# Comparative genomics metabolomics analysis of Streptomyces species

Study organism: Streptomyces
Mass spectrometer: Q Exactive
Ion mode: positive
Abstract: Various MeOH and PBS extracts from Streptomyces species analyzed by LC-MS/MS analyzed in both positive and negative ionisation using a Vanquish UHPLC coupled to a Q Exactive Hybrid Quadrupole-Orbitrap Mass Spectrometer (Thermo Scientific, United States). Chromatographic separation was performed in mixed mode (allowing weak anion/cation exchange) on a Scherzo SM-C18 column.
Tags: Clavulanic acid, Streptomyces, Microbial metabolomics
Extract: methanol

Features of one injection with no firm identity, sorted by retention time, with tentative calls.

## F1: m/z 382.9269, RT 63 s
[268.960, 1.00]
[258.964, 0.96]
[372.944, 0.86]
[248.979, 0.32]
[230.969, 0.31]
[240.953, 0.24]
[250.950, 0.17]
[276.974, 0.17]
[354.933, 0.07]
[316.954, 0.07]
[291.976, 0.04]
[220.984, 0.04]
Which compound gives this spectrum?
Likely inorganic or metal-containing ion. Confidence 0.80.

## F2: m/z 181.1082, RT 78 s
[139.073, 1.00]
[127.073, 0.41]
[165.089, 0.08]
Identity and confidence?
Composition C8H13N4O+; not identified further. Another ion of the same compound would help confirm this.

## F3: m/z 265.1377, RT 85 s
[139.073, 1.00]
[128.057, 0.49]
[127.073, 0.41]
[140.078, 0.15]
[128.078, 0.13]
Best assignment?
Tentatively Nc1nc(N)nc(NCNc2nc(N)nc(N)n2)n1 (C7H12N12, [M+H]+). Confidence 0.62.
Chance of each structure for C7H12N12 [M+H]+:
  0.62 Nc1nc(N)nc(NCNc2nc(N)nc(N)n2)n1
  0.38 something else

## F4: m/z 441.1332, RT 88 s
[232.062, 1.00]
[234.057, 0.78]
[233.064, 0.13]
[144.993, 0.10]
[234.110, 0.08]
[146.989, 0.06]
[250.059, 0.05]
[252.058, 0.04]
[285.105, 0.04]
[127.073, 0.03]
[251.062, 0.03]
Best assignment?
Best ion formula, uncertain: C14H30N2NaO8S2+. Likely class: Oxazinanes. Confidence 0.86.
Peak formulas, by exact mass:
  144.993: C3H6NaO3S+

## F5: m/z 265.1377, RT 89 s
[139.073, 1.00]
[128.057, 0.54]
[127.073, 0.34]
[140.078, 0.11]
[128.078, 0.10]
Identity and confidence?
Tentatively Nc1nc(N)nc(NCNc2nc(N)nc(N)n2)n1 (C7H12N12, [M+H]+). Confidence 0.62.
Chance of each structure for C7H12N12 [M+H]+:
  0.62 Nc1nc(N)nc(NCNc2nc(N)nc(N)n2)n1
  0.38 something else

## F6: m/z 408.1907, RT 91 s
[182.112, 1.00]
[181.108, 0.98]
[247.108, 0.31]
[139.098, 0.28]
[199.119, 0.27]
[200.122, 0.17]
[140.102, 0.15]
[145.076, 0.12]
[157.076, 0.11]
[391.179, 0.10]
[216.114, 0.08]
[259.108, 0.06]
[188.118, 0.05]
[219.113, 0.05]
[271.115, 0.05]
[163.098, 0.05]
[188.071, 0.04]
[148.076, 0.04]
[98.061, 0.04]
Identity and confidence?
Low-mass fragments fit 145.076 C9H9N2+, 139.098 C6H11N4+. No formula scored well. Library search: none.

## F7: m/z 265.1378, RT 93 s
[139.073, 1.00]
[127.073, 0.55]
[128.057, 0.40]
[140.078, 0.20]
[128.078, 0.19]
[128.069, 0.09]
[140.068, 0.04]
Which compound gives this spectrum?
Tentatively Nc1nc(N)nc(NCNc2nc(N)nc(N)n2)n1 (C7H12N12, [M+H]+). Confidence 0.63.
Chance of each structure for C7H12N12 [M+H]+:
  0.63 Nc1nc(N)nc(NCNc2nc(N)nc(N)n2)n1
  0.37 something else

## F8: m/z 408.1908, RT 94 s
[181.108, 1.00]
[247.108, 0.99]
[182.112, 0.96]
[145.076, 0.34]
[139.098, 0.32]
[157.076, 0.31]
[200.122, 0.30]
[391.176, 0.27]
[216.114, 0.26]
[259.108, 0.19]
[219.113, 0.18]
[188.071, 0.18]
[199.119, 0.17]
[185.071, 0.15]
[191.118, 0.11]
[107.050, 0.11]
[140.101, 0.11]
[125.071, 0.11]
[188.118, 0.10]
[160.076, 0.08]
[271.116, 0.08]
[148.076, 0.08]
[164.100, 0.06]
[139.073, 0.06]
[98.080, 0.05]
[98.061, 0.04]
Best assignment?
Low-mass fragments fit 157.076 C10H9N2+, 145.076 C9H9N2+, 139.098 C6H11N4+, 125.071 C6H9N2O+, 107.050 C7H7O+. Formula candidates: C15H30N5O6S+ 0.15. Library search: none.
